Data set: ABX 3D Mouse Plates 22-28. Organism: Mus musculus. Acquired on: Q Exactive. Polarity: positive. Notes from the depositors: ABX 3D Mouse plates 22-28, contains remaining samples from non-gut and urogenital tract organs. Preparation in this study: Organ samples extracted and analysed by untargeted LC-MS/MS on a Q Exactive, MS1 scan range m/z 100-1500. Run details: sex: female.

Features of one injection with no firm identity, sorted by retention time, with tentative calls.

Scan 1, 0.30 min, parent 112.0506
- [112.051,999] (precursor)
- [95.024,123] (C4H3N2O+ (loss of NH3))
- [70.029,71] (C3H4NO+ (loss of CH2N2))
- [96.008,47]
- [69.045,42] (C3H5N2+ (loss of HNCO))
- [70.065,16]
- [70.942,14]
- [94.040,13] (C4H4N3+ (loss of H2O))
- [84.081,7]
- [56.965,6]
Result: [M+H]+ of C4H5N3O, probably Cytosine, N=c1ccnc(O)[nH]1. Class: Diazines.
Possible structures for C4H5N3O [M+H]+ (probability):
Cytosine, N=c1ccnc(O)[nH]1 (0.73)
Isocytosine, Nc1nc(=O)cc[nH]1 (0.04)
other (0.23)

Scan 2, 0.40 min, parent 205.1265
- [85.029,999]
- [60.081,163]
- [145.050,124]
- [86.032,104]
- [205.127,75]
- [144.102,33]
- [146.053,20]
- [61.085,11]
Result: Ion formula C9H18NO4+; adduct and structure open. What was isolated is the M+1 isotope of that ion.

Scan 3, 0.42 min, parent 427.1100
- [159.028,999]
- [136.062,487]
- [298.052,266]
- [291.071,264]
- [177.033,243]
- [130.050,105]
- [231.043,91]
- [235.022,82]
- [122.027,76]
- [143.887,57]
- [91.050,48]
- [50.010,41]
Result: By mass alone: 136.062 C5H6N5+, 130.050 C5H8NO3+.

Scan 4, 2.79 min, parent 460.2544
- [246.134,999] (C11H20NO5+)
- [123.117,261] (C9H15+)
- [84.081,149] (C5H10N+)
- [216.123,143] (C10H18NO4+)
- [189.076,115] (C8H13O5+)
- [70.066,114] (C4H8N+)
- [89.060,108] (C4H9O2+)
- [460.255,104] (precursor)
- [137.124,77]
- [102.092,74] (C5H12NO+)
- [129.102,70]
- [81.070,67] (C6H9+)
- [312.873,62]
- [115.039,56] (C5H7O3+)
- [72.081,55] (C4H10N+)
Result: Ion C22H38NO9+, likely [M+H]+ of C22H37NO9; structure open. A better scan would help confirm this.
Possible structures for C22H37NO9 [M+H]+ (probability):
COC(=O)CCC(=O)OC1CC(C)(C)N(CCOC(=O)CCC(=O)OCCO)C(C)(C)C1 (in silico) (0.15)
other (0.85)

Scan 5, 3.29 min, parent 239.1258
- [239.125,999] (precursor)
- [207.100,658] (C10H16NaO3+ (loss of CH4O))
- [84.960,189]
- [114.150,54]
- [74.078,43]
Result: Ion formula probably C11H20NaO4+. A better scan would help confirm this.

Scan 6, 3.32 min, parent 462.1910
- [177.033,999]
- [162.022,452] (C5H8NO3S+)
- [179.048,361]
- [130.050,234] (C5H8NO3+)
- [230.121,118] (C11H20NO2S+)
- [231.043,115]
- [76.022,104] (C2H6NS+)
- [333.148,98] (C14H25N2O5S+)
- [74.006,87] (C2H4NS+)
- [160.181,70] (C8H22N3+)
- [70.065,69] (C4H8N+)
- [84.044,65] (C4H6NO+)
- [130.927,56]
- [127.840,55]
- [56.913,51]
Result: Ion C19H32N3O8S+, likely [M+H]+ of C19H31N3O8S; structure open. Class: Carboxylic acids and derivatives.

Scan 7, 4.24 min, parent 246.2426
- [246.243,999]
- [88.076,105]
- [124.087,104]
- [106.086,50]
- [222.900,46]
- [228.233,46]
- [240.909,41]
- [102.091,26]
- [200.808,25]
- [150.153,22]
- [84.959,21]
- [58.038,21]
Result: Ion formula C14H32NO2+; adduct and structure open. A better scan would help confirm this.

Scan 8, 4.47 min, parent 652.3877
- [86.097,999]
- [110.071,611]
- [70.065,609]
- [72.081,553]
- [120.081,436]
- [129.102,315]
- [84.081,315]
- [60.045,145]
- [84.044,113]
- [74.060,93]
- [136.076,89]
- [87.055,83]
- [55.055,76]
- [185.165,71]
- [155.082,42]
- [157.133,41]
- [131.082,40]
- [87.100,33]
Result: By mass alone: 136.076 C8H10NO+, 129.102 C6H13N2O+, 120.081 C8H10N+, 110.071 C5H8N3+, 87.055 C3H7N2O+, 86.097 C5H12N+, 84.081 C5H10N+, 84.044 C4H6NO+, 74.060 C3H8NO+, 72.081 C4H10N+, 70.065 C4H8N+, 60.045 C2H6NO+, 55.055 C4H7+.

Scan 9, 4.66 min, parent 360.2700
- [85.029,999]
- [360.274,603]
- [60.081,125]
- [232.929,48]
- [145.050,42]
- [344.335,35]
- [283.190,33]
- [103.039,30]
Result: By mass alone: 85.029 C4H5O2+, 60.081 C3H10N+.

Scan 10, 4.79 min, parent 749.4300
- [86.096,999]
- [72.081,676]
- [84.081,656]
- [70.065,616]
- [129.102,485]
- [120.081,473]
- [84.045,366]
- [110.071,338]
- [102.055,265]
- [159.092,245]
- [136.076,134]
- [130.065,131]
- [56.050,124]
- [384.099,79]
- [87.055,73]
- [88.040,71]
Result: By mass alone: 159.092 C10H11N2+, 136.076 C8H10NO+, 130.065 C9H8N+, 129.102 C6H13N2O+, 120.081 C8H10N+, 110.071 C5H8N3+, 102.055 C4H8NO2+, 88.040 C3H6NO2+, 87.055 C3H7N2O+, 86.096 C5H12N+, 84.081 C5H10N+, 84.045 C4H6NO+, 72.081 C4H10N+, 70.065 C4H8N+, 56.050 C3H6N+. Tentative formulas, best first: C36H62N4NaO11+ (100% of fragment height).

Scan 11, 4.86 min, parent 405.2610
- [405.263,999] (precursor)
- [387.252,142] (C22H36NaO4+ (loss of H2O))
- [85.925,33]
- [70.034,29]
- [57.933,28]
Result: Ion C22H38NaO5+, likely [M+Na]+ of C22H38O5; structure open.
Possible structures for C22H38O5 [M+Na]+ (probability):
misoprostol, CCCCC(C)(O)CC=CC1C(O)CC(=O)C1CCCCCCC(=O)OC (0.32)
15(R)-15-methyl Prostaglandin F2-alpha methyl ester, CCCCCC(C)(O)C=CC1C(O)CC(O)C1CC=CCCCC(=O)OC (0.08)
other (0.60)

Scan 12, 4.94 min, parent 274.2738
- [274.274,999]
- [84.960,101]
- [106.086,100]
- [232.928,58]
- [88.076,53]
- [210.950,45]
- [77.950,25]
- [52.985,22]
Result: Ion formula probably C16H36NO2+.

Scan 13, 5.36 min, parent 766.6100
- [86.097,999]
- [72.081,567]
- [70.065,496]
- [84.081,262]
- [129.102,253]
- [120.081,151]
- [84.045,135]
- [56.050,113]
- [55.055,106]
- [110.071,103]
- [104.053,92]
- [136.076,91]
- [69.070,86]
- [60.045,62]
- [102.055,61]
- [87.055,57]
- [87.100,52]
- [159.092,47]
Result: By mass alone: 136.076 C8H10NO+, 129.102 C6H13N2O+, 120.081 C8H10N+, 110.071 C5H8N3+, 102.055 C4H8NO2+, 87.055 C3H7N2O+, 86.097 C5H12N+, 84.081 C5H10N+, 84.045 C4H6NO+, 72.081 C4H10N+, 70.065 C4H8N+, 69.070 C5H9+, 60.045 C2H6NO+, 56.050 C3H6N+, 55.055 C4H7+.

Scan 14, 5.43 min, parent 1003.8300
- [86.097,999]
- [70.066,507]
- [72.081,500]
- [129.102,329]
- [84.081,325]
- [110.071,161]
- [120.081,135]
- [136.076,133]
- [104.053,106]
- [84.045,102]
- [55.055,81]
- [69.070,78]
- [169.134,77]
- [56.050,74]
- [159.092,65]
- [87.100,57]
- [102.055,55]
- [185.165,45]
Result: By mass alone: 169.134 C9H17N2O+, 159.092 C10H11N2+, 136.076 C8H10NO+, 129.102 C6H13N2O+, 120.081 C8H10N+, 110.071 C5H8N3+, 102.055 C4H8NO2+, 86.097 C5H12N+, 84.081 C5H10N+, 84.045 C4H6NO+, 72.081 C4H10N+, 70.066 C4H8N+, 69.070 C5H9+, 56.050 C3H6N+, 55.055 C4H7+.

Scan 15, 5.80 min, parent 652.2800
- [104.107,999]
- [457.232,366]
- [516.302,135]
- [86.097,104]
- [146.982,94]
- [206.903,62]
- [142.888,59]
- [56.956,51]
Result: By mass alone: 104.107 C5H14NO+, 86.097 C5H12N+.

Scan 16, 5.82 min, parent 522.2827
- [337.274,999] (C21H37O3+)
- [81.070,170] (C6H9+)
- [95.086,166] (C7H11+)
- [69.070,155] (C5H9+)
- [338.277,133]
- [67.055,125] (C5H7+)
- [83.086,105] (C6H11+)
- [104.107,101] (C5H14NO+)
- [97.101,45] (C7H13+)
- [88.040,43] (C3H6NO2+)
- [57.034,36]
- [109.101,34]
- [55.055,34]
- [394.342,33]
- [133.101,32]
- [79.054,31]
- [367.938,29]
- [422.438,26]
Result: Probably LPS 18:2, C24H44NO9P, as [M+H]+.

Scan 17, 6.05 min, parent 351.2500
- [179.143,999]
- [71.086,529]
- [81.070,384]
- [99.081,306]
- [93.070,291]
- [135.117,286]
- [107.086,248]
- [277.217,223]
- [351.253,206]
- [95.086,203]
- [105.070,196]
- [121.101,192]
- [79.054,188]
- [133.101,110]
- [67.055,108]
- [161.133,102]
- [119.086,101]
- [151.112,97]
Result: By mass alone: 151.112 C10H15O+, 135.117 C10H15+, 133.101 C10H13+, 121.101 C9H13+, 119.086 C9H11+, 107.086 C8H11+, 105.070 C8H9+, 99.081 C6H11O+, 95.086 C7H11+, 93.070 C7H9+, 81.070 C6H9+, 79.054 C6H7+, 71.086 C5H11+, 67.055 C5H7+. Tentative formulas, best first: C19H36NaO4+ (100% of fragment height).

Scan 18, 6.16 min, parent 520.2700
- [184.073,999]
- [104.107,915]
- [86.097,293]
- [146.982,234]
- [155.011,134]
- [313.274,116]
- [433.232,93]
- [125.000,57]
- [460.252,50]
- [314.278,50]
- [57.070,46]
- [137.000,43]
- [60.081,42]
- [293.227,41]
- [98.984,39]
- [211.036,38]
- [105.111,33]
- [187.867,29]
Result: By mass alone: 104.107 C5H14NO+, 86.097 C5H12N+.

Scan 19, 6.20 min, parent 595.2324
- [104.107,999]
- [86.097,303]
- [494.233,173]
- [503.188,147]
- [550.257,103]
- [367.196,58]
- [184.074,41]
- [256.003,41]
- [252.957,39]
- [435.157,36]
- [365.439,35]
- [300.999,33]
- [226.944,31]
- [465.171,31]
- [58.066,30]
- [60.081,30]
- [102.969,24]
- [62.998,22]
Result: By mass alone: 104.107 C5H14NO+, 86.097 C5H12N+.

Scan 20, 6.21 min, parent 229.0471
- [155.011,999] (C3H8O5P+ (loss of C3H6O2))
- [98.984,535] (H4O4P+)
- [201.853,45]
- [168.175,40]
- [77.042,36]
- [122.100,35]
- [84.960,34]
Result: Ion formula probably C6H14O7P+.

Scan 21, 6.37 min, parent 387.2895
- [85.029,999] (C4H5O2+)
- [387.290,232] (precursor)
- [60.081,86]
- [81.070,79] (C6H9+)
- [105.070,70] (C8H9+)
- [95.086,64] (C7H11+)
- [145.101,64] (C11H13+)
- [107.086,57] (C8H11+)
- [131.085,56] (C10H11+)
- [67.055,55] (C5H7+)
- [159.118,51] (C12H15+)
- [362.416,45]
- [299.192,45]
- [79.055,44] (C6H7+)
Result: Ion formula probably C25H39O3+. A better scan would help confirm this.

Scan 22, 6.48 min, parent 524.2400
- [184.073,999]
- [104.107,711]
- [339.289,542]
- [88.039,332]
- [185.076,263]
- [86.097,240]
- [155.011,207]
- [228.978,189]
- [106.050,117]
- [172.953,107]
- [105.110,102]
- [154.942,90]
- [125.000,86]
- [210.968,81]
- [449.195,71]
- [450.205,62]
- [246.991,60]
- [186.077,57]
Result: By mass alone: 106.050 C3H8NO3+, 104.107 C5H14NO+, 88.039 C3H6NO2+, 86.097 C5H12N+.

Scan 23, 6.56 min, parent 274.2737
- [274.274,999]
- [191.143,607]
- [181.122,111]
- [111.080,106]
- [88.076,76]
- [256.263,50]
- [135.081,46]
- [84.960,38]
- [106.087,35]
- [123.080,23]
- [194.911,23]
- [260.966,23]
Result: Ion formula C16H36NO2+; adduct and structure open.

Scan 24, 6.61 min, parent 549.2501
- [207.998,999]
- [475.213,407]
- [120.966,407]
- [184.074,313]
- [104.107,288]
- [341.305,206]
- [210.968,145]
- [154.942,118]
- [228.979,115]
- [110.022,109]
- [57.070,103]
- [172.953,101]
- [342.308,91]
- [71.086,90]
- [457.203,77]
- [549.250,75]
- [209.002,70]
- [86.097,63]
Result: By mass alone: 104.107 C5H14NO+, 86.097 C5H12N+, 71.086 C5H11+, 57.070 C4H9+.

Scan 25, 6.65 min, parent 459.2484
- [459.249,999] (precursor)
- [148.997,555] (C2H7NaO4P+)
- [311.258,222] (C19H35O3+)
- [147.943,51]
- [155.092,48]
- [424.895,47]
- [320.135,46]
- [389.183,44]
- [141.140,44]
- [83.086,43] (C6H11+)
- [81.070,42] (C6H9+)
- [80.035,40]
Result: Ion C21H41NaO7P+, likely [M+Na]+ of C21H41O7P; structure open.
